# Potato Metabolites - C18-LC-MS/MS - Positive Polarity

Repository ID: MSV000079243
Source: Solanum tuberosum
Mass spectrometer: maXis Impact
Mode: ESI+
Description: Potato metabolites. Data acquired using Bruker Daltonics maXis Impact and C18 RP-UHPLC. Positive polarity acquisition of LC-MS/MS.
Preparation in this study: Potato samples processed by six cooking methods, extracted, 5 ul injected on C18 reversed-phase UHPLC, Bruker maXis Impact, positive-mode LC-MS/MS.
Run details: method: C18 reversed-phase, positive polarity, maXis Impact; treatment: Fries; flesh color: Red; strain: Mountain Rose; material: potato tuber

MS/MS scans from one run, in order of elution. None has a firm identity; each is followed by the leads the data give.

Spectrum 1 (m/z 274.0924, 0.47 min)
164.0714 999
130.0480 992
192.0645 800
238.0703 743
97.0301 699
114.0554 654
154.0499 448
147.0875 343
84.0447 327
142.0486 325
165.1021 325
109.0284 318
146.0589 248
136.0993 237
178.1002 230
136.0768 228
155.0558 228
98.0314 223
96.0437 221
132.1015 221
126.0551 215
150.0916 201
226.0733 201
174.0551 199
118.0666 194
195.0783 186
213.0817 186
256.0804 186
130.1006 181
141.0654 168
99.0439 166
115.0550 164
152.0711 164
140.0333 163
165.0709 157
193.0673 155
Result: C11H16NO7+; most likely C11H15NO7 as [M+H]+. No structure assigned.
Peak assignments: 256.0804 C11H14NO6+ (H2O lost) | 238.0703 C11H12NO5+ (2 H2O lost) | 192.0645 C10H10NO3+ (CH6O4 lost) | 174.0551 C10H8NO2+ | 164.0714 C9H10NO2+ | 155.0558 C4H11O6+ | 154.0499 C7H8NO3+ | 152.0711 C8H10NO2+ | 150.0916 C9H12NO+ | 146.0589 C9H8NO+ | 142.0486 C6H8NO3+ | 140.0333 C6H6NO3+ | 126.0551 C6H8NO2+ | 115.0550 C9H7+ | 114.0554 C5H8NO2+ | 109.0284 C6H5O2+ | 99.0439 C5H7O2+ | 96.0437 C5H6NO+ | 84.0447 C4H6NO+
Structure candidates for C11H17NO8 [M+H-H2O]+, most likely first: O=C(O)C1CCC(=O)N1CC1(O)OCC(O)C(O)C1O: 0.08 | N-Fructosyl pyroglutamate, O=C(O)C1CCC(=O)N1CC1(O)OC(CO)C(O)C1O: 0.07 | none of these: 0.85

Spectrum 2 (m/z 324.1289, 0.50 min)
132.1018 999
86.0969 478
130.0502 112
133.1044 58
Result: Ranked ion formulas (unconfirmed): C12H22NO9+ (score 0.79, explains 78%). If C12H22NO9+: assigned ions: 132.1018 C6H14NO2+, 130.0502 C5H8NO3+, 86.0969 C5H12N+. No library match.

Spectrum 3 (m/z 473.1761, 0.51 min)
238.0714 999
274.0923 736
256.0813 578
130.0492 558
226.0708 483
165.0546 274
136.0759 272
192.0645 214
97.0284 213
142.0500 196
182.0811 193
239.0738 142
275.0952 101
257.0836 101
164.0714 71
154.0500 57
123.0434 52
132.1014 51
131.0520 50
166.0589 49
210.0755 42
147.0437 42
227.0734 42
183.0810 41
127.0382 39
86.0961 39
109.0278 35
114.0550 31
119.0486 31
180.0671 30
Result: Best ion formula, uncertain: C20H29N2O11+. Likely class: Carboxylic acids and derivatives.
Peak assignments: 274.0923 C11H16NO7+ | 256.0813 C11H14NO6+ | 238.0714 C11H12NO5+ | 226.0708 C10H12NO5+ | 210.0755 C10H12NO4+ | 192.0645 C10H10NO3+ | 183.0810 C13H11O+ | 182.0811 C9H12NO3+ | 165.0546 C9H9O3+ | 164.0714 C9H10NO2+ | 154.0500 C7H8NO3+ | 147.0437 C9H7O2+ | 142.0500 C6H8NO3+ | 136.0759 C8H10NO+ | 132.1014 C6H14NO2+ | 130.0492 C5H8NO3+ | 123.0434 C7H7O2+ | 97.0284 C5H5O2+

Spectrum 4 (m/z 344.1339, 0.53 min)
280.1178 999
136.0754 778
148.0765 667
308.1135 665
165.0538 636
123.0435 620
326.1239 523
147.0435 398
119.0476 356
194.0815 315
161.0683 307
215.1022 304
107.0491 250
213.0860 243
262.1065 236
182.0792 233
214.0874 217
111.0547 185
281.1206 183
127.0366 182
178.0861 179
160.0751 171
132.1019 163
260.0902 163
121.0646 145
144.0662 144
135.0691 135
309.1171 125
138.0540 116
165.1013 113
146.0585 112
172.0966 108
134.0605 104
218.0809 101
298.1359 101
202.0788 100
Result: [M+H]+ of C15H21NO8; probably N-Fructosyl tyrosine, O=C(O)C(Cc1ccc(O)cc1)NCC1(O)OC(CO)C(O)C1O or a near isomer.
Peak assignments: 326.1239 C15H20NO7+ (H2O lost) | 308.1135 C15H18NO6+ (2 H2O lost) | 280.1178 C14H18NO5+ (CH2O2 + H2O lost) | 262.1065 C14H16NO4+ (CH6O4 lost) | 260.0902 C14H14NO4+ (CH8O4 lost) | 218.0809 C12H12NO3+ | 214.0874 C13H12NO2+ | 194.0815 C10H12NO3+ | 178.0861 C10H12NO2+ | 172.0966 C8H14NO3+ | 165.0538 C9H9O3+ | 160.0751 C10H10NO+ | 148.0765 C9H10NO+ | 147.0435 C9H7O2+ | 146.0585 C9H8NO+ | 144.0662 C6H10NO3+ | 138.0540 C7H8NO2+ | 136.0754 C8H10NO+ | 134.0605 C8H8NO+ | 132.1019 C6H14NO2+ | 123.0435 C7H7O2+ | 121.0646 C8H9O+ | 107.0491 C7H7O+
Structure candidates for C15H21NO8 [M+H]+, most likely first: N-(1-deoxy-fructopyranos-1-yl)-tyrosine betaine, O=C(O)C(Cc1ccc(O)cc1)NCC1(O)OCC(O)C(O)C1O: 0.16 | N-Fructosyl tyrosine, O=C(O)C(Cc1ccc(O)cc1)NCC1(O)OC(CO)C(O)C1O: 0.16 | O=C(O)C(Cc1ccc(O)cc1)NCC(=O)C(O)C(O)C(O)CO: 0.04 | none of these: 0.64

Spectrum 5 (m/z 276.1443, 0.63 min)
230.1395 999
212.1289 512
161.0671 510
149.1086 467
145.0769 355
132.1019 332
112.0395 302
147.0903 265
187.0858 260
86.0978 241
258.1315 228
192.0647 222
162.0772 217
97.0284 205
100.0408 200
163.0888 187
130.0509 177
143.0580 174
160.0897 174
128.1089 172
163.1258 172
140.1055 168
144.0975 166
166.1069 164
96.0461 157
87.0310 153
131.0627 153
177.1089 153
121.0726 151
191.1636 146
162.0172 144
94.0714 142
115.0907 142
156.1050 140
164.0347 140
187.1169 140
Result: Best ion formula, uncertain: C12H22NO6+. This scan alone may not settle the call.

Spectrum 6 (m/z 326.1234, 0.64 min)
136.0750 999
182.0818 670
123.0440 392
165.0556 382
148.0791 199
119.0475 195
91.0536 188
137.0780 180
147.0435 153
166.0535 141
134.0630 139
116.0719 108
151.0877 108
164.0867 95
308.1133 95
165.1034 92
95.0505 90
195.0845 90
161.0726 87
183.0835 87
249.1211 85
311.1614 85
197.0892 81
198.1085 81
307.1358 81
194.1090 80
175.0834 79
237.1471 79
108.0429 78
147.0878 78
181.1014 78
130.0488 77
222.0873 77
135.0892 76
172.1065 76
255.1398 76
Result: C15H20NO7+; most likely C15H19NO7 as [M+H]+. No structure assigned. Likely class: Carboxylic acids and derivatives.
Peak assignments: 308.1133 C15H18NO6+ (H2O lost) | 195.0845 C7H15O6+ | 182.0818 C9H12NO3+ | 181.1014 C14H13+ | 147.0435 C9H7O2+ | 136.0750 C8H10NO+ | 130.0488 C5H8NO3+ | 123.0440 C7H7O2+ | 108.0429 C6H6NO+ | 91.0536 C7H7+
Structure candidates for C15H19NO7 [M+H]+, most likely first: CCOC(=O)C(O)CC(=O)NC(Cc1ccc(O)cc1)C(=O)O: 0.07 | O=C(CCCC(O)C(=O)O)NC(Cc1ccc(O)cc1)C(=O)O (in silico): 0.04 | none of these: 0.89

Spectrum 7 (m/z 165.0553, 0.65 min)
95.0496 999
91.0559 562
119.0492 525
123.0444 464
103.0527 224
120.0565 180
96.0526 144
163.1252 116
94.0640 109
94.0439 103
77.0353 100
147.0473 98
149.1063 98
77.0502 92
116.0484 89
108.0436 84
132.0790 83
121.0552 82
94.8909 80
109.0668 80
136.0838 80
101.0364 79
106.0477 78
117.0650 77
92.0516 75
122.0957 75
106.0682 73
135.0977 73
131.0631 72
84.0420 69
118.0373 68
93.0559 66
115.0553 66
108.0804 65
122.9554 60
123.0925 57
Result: Ion formula C9H9O3+; adduct and structure open. This scan alone may not settle the call.
Peak assignments: 123.0444 C7H7O2+ (C2H2O lost) | 120.0565 C8H8O+• | 119.0492 C8H7O+ (CH2O2 lost) | 95.0496 C6H7O+ (C3H2O2 lost)

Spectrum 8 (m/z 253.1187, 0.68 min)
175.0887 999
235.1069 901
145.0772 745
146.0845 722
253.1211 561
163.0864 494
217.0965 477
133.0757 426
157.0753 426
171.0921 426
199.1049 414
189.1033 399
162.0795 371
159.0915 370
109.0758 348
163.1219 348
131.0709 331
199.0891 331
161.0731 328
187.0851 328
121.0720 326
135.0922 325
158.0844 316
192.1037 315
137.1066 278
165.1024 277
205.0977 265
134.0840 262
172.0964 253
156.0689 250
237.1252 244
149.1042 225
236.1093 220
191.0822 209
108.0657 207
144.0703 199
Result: Precursor loses H2O to 235.1069, 2 H2O to 217.0965, CH2O2 + H2O to 189.1033. Fragments with one fitting formula: 137.1066 C8H13N2+, 133.0757 C8H9N2+, 109.0758 C6H9N2+, 108.0657 C3H10NO3+. No formula scored well. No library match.

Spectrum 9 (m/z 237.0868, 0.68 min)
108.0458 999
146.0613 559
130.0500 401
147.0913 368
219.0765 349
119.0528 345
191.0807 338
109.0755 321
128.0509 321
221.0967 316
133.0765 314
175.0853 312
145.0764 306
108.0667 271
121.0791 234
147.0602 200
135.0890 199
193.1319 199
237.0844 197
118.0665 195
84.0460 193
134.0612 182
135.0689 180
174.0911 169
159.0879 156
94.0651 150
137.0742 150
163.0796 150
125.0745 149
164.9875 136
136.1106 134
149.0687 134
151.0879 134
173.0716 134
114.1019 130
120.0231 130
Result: C11H13N2O4+; most likely C11H12N2O4 as [M+H]+. No structure assigned.

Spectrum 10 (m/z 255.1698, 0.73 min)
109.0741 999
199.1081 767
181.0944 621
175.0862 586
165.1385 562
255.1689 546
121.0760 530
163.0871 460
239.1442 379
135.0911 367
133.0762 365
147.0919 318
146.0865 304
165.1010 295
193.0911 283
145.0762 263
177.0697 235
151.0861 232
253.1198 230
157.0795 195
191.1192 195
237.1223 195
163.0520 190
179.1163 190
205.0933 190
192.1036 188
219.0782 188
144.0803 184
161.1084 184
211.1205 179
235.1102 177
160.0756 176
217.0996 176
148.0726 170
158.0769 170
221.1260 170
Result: Precursor loses C4H8 to 199.1081. Fragments with one fitting formula: 165.1385 C10H17N2+, 135.0911 C8H11N2+. No formula scored well. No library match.

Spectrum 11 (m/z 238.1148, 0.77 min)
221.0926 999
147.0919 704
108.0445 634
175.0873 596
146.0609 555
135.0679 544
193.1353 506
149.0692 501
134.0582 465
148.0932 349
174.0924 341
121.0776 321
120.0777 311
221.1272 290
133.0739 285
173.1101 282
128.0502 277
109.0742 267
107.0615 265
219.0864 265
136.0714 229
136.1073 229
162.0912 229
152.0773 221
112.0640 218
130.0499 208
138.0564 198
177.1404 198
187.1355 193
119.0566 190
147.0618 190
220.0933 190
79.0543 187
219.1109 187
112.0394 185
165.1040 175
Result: Fragments with one fitting formula: 130.0499 C5H8NO3+, 112.0394 C5H6NO2+, 79.0543 C6H7+. No formula scored well. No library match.

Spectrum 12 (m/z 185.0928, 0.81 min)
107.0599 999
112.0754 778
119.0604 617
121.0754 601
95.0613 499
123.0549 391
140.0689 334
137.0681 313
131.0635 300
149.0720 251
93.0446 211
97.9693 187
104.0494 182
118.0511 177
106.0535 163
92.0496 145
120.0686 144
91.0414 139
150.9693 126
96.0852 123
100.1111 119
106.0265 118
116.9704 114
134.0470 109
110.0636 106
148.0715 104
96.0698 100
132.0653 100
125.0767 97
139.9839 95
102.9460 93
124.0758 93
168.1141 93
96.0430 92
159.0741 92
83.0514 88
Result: C8H13N2O3+; most likely C8H12N2O3 as [M+H]+. No structure assigned. This scan alone may not settle the call.
Peak assignments: 134.0470 C7H6N2O+• | 124.0758 C7H10NO+ (CH3NO2 lost) | 123.0549 C6H7N2O+ (C2H6O2 lost) | 121.0754 C7H9N2+ (CH2O2 + H2O lost) | 120.0686 C7H8N2+• | 119.0604 C7H7N2+ (CH6O3 lost) | 118.0511 C7H6N2+• | 112.0754 C6H10NO+ (C2H3NO2 lost) | 107.0599 C6H7N2+ (C2H6O3 lost) | 106.0535 C6H6N2+• | 104.0494 C7H6N+ (CH7NO3 lost) | 96.0430 C5H6NO+ (C3H7NO2 lost) | 95.0613 C5H7N2+ (C3H6O3 lost) | 93.0446 C5H5N2+ (C3H8O3 lost) | 92.0496 C6H6N+ (C2H7NO3 lost) | 91.0414 C6H5N+•
Structure candidates for C8H12N2O3 [M+H]+, most likely first: 4-pyrazin-2-ylbutane-1,2,3-triol, OCC(O)C(O)Cc1cnccn1: 0.44 | 3-[3-(hydroxymethyl)pyrazin-2-yl]propane-1,2-diol, OCc1nccnc1CC(O)CO: 0.03 | none of these: 0.53

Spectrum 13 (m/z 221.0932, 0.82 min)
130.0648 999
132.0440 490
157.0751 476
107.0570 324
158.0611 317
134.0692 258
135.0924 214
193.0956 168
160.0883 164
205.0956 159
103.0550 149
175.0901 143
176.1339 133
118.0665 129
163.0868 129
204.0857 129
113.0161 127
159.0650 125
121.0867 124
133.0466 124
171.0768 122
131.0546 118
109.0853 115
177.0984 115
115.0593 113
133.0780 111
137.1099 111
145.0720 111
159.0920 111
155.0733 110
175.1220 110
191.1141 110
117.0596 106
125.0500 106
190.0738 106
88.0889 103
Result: Precursor loses C3H2O3 to 135.0924. Ranked ion formulas (unconfirmed): C11H13N2O3+ (score 0.89, explains 67%). The first would be C11H12N2O3 as [M+H]+. If C11H13N2O3+: fragments: 193.0956 C10H13N2O2+, 171.0768 C7H11N2O3+, 163.0868 C9H11N2O+, 159.0920 C10H11N2+, 157.0751 C10H9N2+, 135.0924 C8H11N2+, 132.0440 C8H6NO+, 130.0648 C9H8N+, 103.0550 C8H7+. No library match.

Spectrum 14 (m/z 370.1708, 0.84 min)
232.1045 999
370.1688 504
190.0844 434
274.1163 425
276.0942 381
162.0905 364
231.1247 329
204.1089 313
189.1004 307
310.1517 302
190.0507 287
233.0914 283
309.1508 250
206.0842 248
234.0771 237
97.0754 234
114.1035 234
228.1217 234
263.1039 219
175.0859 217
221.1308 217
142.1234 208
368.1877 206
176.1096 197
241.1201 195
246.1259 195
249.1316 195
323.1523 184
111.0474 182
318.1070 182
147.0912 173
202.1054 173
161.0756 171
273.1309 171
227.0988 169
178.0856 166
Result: Fragments with one fitting formula: 147.0912 C9H11N2+, 142.1234 C8H16NO+, 97.0754 C5H9N2+. No formula scored well. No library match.

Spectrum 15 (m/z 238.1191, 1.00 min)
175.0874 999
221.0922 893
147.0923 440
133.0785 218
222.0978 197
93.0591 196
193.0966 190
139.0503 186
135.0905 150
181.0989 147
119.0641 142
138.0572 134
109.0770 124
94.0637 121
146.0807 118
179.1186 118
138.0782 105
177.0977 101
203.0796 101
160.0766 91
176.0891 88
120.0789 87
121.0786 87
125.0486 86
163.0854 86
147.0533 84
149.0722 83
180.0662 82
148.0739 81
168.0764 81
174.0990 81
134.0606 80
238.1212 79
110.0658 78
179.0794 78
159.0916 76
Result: Best ion formula, uncertain: C11H16N3O3+. This scan alone may not settle the call.
Peak assignments: 221.0922 C11H13N2O3+ (NH3 lost) | 203.0796 C11H11N2O2+ (H2O + NH3 lost) | 193.0966 C10H13N2O2+ (CH3NO lost) | 180.0662 C9H10NO3+ (C2H6N2 lost) | 179.1186 C10H15N2O+ (CHNO2 lost) | 175.0874 C10H11N2O+ (CH5NO2 lost) | 168.0764 C7H10N3O2+ (C4H6O lost) | 163.0854 C9H11N2O+ (C2H5NO2 lost) | 160.0766 C10H10NO+ (CH6N2O2 lost) | 159.0916 C10H11N2+ (CH5NO3 lost) | 147.0923 C9H11N2+ (C2H5NO3 lost) | 146.0807 C6H12NO3+ (C5H4N2 lost) | 139.0503 C6H7N2O2+ (C5H9NO lost) | 138.0782 C7H10N2O+• | 135.0905 C8H11N2+ | 134.0606 C8H8NO+ | 109.0770 C6H9N2+ | 94.0637 C6H8N+
